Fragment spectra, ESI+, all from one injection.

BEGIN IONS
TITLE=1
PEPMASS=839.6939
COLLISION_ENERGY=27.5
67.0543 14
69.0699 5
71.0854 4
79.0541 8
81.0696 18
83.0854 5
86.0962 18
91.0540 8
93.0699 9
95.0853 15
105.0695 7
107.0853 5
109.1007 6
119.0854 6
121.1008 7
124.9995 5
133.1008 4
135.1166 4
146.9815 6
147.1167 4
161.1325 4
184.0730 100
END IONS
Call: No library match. Formula: undetermined. Fragments with one fitting formula: 121.1008 C9H13+, 119.0854 C9H11+, 109.1007 C8H13+, 107.0853 C8H11+, 105.0695 C8H9+, 95.0853 C7H11+, 93.0699 C7H9+, 91.0540 C7H7+, 86.0962 C5H12N+, 83.0854 C6H11+, 81.0696 C6H9+, 79.0541 C6H7+, 67.0543 C5H7+.

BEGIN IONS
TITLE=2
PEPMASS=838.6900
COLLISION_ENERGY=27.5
67.0543 73 C5H7+
79.0541 44 C6H7+
81.0697 85 C6H9+
83.0853 29 C6H11+
91.0540 46 C7H7+
93.0697 52 C7H9+
95.0853 100 C7H11+
105.0697 40 C8H9+
107.0853 36 C8H11+
109.1010 57 C8H13+
117.0697 28 C9H9+
119.0853 42 C9H11+
121.1009 41 C9H13+
131.0852 45 C10H11+
133.1010 39 C10H13+
135.1164 25 C10H15+
145.1008 28 C11H13+
159.1166 22 C12H15+
201.1636 33 C15H21+
257.2101 40 C15H29O3+
517.4236 32 C33H57O4+
519.4398 83 C33H59O4+
END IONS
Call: Ion formula probably C53H92NO6+.

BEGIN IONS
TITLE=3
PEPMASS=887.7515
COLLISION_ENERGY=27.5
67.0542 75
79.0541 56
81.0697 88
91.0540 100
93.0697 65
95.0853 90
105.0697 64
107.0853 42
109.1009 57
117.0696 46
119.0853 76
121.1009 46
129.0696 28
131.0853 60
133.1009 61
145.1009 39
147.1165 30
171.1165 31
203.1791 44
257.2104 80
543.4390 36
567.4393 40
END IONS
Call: Ion formula probably C55H100NO7+.

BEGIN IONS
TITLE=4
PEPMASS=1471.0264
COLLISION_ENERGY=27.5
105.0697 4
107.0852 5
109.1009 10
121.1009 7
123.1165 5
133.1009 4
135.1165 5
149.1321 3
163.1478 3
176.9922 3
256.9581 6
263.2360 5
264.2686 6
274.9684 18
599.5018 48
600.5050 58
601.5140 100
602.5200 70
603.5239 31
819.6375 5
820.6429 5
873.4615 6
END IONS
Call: Composition C81H148NO17P2+; not identified further. What was isolated is the M+2 isotope of that ion.

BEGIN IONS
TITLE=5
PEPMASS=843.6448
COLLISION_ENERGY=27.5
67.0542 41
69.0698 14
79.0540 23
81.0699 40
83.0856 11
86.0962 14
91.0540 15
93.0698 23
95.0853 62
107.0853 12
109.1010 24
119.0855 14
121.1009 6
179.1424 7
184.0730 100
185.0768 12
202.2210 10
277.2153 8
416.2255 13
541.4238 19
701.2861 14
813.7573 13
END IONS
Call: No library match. Formula: undetermined. Fragments with one fitting formula: 121.1009 C9H13+, 119.0855 C9H11+, 109.1010 C8H13+, 107.0853 C8H11+, 95.0853 C7H11+, 93.0698 C7H9+, 91.0540 C7H7+, 86.0962 C5H12N+, 83.0856 C6H11+, 81.0699 C6H9+, 79.0540 C6H7+, 69.0698 C5H9+, 67.0542 C5H7+.

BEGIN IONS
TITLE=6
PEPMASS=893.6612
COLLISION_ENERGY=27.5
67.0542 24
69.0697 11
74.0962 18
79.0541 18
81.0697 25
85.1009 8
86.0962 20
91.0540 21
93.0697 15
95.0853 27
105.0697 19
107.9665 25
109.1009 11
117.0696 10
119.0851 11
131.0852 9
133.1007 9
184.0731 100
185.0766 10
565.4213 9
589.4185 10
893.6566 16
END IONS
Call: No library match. Formula: undetermined. Fragments with one fitting formula: 133.1007 C10H13+, 131.0852 C10H11+, 119.0851 C9H11+, 117.0696 C9H9+, 109.1009 C8H13+, 105.0697 C8H9+, 95.0853 C7H11+, 93.0697 C7H9+, 91.0540 C7H7+, 86.0962 C5H12N+, 85.1009 C6H13+, 81.0697 C6H9+, 79.0541 C6H7+, 74.0962 C4H12N+, 69.0697 C5H9+, 67.0542 C5H7+.

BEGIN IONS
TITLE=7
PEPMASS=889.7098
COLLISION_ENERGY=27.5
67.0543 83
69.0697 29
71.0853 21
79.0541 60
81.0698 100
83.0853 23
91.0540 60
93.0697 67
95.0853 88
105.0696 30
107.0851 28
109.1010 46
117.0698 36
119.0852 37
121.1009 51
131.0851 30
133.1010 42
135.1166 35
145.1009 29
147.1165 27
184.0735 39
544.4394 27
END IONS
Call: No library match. Formula: undetermined. Fragments with one fitting formula: 147.1165 C11H15+, 145.1009 C11H13+, 135.1166 C10H15+, 133.1010 C10H13+, 131.0851 C10H11+, 121.1009 C9H13+, 119.0852 C9H11+, 117.0698 C9H9+, 109.1010 C8H13+, 107.0851 C8H11+, 105.0696 C8H9+, 95.0853 C7H11+, 93.0697 C7H9+, 91.0540 C7H7+, 83.0853 C6H11+, 81.0698 C6H9+, 79.0541 C6H7+, 71.0853 C5H11+, 69.0697 C5H9+, 67.0543 C5H7+.

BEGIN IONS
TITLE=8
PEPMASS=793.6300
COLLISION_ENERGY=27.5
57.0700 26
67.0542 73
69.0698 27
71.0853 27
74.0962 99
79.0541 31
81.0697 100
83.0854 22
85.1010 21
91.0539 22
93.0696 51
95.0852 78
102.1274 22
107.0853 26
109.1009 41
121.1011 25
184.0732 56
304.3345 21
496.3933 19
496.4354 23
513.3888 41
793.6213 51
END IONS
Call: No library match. Formula: undetermined. Fragments with one fitting formula: 121.1011 C9H13+, 109.1009 C8H13+, 107.0853 C8H11+, 102.1274 C6H16N+, 95.0852 C7H11+, 93.0696 C7H9+, 91.0539 C7H7+, 85.1010 C6H13+, 83.0854 C6H11+, 81.0697 C6H9+, 79.0541 C6H7+, 74.0962 C4H12N+, 71.0853 C5H11+, 69.0698 C5H9+, 67.0542 C5H7+, 57.0700 C4H9+.

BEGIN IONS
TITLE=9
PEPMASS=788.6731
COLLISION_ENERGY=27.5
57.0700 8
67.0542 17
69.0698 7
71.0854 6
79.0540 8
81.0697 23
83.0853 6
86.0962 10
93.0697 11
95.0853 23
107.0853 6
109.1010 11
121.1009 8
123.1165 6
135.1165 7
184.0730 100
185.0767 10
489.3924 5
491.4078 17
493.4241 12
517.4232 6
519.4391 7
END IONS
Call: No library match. Formula: undetermined. Fragments with one fitting formula: 135.1165 C10H15+, 123.1165 C9H15+, 121.1009 C9H13+, 109.1010 C8H13+, 107.0853 C8H11+, 95.0853 C7H11+, 93.0697 C7H9+, 86.0962 C5H12N+, 83.0853 C6H11+, 81.0697 C6H9+, 79.0540 C6H7+, 71.0854 C5H11+, 69.0698 C5H9+, 67.0542 C5H7+, 57.0700 C4H9+.

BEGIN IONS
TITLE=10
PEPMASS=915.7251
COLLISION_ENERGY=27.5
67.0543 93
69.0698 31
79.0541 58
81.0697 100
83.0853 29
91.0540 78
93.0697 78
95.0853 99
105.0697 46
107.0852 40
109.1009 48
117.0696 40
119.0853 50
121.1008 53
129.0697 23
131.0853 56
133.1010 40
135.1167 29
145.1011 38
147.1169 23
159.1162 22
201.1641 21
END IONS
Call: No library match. Formula: undetermined. Fragments with one fitting formula: 159.1162 C12H15+, 147.1169 C11H15+, 145.1011 C11H13+, 135.1167 C10H15+, 133.1010 C10H13+, 131.0853 C10H11+, 129.0697 C10H9+, 121.1008 C9H13+, 119.0853 C9H11+, 117.0696 C9H9+, 109.1009 C8H13+, 107.0852 C8H11+, 105.0697 C8H9+, 95.0853 C7H11+, 93.0697 C7H9+, 91.0540 C7H7+, 83.0853 C6H11+, 81.0697 C6H9+, 79.0541 C6H7+, 69.0698 C5H9+, 67.0543 C5H7+.

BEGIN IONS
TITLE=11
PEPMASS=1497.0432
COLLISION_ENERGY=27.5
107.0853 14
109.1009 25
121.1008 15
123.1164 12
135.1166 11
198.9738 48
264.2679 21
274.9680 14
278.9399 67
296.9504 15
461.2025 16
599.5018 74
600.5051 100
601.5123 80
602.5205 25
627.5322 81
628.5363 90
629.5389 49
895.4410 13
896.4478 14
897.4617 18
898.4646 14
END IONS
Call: Ion formula probably C83H150NO17P2+. What was isolated is the M+2 isotope of that ion.

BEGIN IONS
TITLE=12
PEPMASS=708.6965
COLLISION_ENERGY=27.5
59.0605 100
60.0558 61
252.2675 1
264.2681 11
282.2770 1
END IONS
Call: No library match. Ranked ion formulas (unconfirmed): C44H90N3O3+, score 0.19. Fragments with one fitting formula: 59.0605 C2H7N2+.

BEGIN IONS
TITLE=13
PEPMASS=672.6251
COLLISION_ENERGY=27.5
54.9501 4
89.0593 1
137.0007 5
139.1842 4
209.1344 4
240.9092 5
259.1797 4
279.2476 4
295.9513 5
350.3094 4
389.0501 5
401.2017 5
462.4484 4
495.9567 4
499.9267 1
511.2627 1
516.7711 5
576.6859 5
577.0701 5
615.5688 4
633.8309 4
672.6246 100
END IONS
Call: Composition C42H83NNaO3+; not identified further. This ion alone may not settle the call.

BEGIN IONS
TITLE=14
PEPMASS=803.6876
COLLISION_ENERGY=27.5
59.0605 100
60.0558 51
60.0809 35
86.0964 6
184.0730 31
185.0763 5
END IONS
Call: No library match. Formula: undetermined. Fragments with one fitting formula: 86.0964 C5H12N+, 60.0809 C3H10N+, 59.0605 C2H7N2+.

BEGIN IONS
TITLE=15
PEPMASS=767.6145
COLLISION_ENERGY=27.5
55.0544 30 C4H7+
57.0700 85 C4H9+
67.0542 61 C5H7+
69.0698 25 C5H9+
71.0854 52 C5H11+
79.0540 34 C6H7+
81.0697 75 C6H9+
83.0853 40 C6H11+
85.1009 35 C6H13+
91.0538 17 C7H7+
93.0698 38 C7H9+
95.0854 100 C7H11+
97.1010 19 C7H13+
107.0853 34 C8H11+
109.1010 41 C8H13+
121.1009 24 C9H13+
184.0731 24
487.3730 17
489.3896 26 C29H54NaO4+
539.4067 20 C33H56NaO4+
567.4345 19
767.6119 74 C47H84NaO6+ precursor
END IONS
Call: C47H84NaO6+; most likely C47H84O6 as [M+Na]+. No structure assigned.

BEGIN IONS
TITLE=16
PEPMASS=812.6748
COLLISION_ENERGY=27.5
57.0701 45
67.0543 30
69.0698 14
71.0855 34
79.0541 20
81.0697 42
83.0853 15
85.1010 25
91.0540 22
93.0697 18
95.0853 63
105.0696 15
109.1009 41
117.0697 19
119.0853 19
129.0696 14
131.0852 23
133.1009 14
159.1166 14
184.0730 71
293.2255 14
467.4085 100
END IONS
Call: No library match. Formula: undetermined. Fragments with one fitting formula: 159.1166 C12H15+, 133.1009 C10H13+, 131.0852 C10H11+, 129.0696 C10H9+, 119.0853 C9H11+, 117.0697 C9H9+, 109.1009 C8H13+, 105.0696 C8H9+, 95.0853 C7H11+, 93.0697 C7H9+, 91.0540 C7H7+, 85.1010 C6H13+, 83.0853 C6H11+, 81.0697 C6H9+, 79.0541 C6H7+, 71.0855 C5H11+, 69.0698 C5H9+, 67.0543 C5H7+, 57.0701 C4H9+.

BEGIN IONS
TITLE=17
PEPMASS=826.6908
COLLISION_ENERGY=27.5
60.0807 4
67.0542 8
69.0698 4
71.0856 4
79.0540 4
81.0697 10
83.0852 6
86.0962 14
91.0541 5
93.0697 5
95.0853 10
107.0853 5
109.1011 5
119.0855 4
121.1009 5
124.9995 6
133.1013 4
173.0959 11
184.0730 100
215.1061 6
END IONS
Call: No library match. Formula: undetermined. Fragments with one fitting formula: 121.1009 C9H13+, 109.1011 C8H13+, 107.0853 C8H11+, 95.0853 C7H11+, 86.0962 C5H12N+, 83.0852 C6H11+, 81.0697 C6H9+, 67.0542 C5H7+.

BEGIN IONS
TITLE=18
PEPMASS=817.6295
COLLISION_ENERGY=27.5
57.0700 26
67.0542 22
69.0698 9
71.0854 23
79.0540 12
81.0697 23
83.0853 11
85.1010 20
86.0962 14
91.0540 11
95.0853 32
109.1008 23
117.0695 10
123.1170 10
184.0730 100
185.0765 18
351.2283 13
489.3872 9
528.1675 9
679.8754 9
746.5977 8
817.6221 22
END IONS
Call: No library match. Formula: undetermined. Fragments with one fitting formula: 123.1170 C9H15+, 117.0695 C9H9+, 109.1008 C8H13+, 95.0853 C7H11+, 91.0540 C7H7+, 86.0962 C5H12N+, 85.1010 C6H13+, 83.0853 C6H11+, 81.0697 C6H9+, 79.0540 C6H7+, 71.0854 C5H11+, 69.0698 C5H9+, 67.0542 C5H7+, 57.0700 C4H9+.

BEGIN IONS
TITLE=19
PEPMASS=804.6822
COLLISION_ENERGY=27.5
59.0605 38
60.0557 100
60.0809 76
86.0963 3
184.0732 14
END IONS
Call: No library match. Formula: undetermined. Fragments with one fitting formula: 60.0809 C3H10N+, 59.0605 C2H7N2+.

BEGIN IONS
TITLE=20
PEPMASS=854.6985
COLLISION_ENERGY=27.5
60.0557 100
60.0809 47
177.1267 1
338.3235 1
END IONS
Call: Ion formula probably C50H97NO7P+.

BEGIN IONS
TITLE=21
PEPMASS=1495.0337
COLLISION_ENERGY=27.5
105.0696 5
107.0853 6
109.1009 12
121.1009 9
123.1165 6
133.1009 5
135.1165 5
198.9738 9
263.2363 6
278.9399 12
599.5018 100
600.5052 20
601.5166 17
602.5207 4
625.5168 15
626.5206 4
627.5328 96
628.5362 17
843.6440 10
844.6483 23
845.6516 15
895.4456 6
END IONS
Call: Ion formula probably C83H150NO17P2+. Some main peaks are unassigned, so the spectrum may be mixed.

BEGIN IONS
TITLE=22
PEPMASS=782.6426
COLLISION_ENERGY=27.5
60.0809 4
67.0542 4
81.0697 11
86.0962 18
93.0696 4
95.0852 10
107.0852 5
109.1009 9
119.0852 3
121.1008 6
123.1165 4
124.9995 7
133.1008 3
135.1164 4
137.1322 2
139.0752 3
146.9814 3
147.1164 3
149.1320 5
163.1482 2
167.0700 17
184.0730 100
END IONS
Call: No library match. Formula: undetermined. Fragments with one fitting formula: 167.0700 C9H11O3+, 121.1008 C9H13+, 109.1009 C8H13+, 107.0852 C8H11+, 95.0852 C7H11+, 86.0962 C5H12N+, 81.0697 C6H9+.
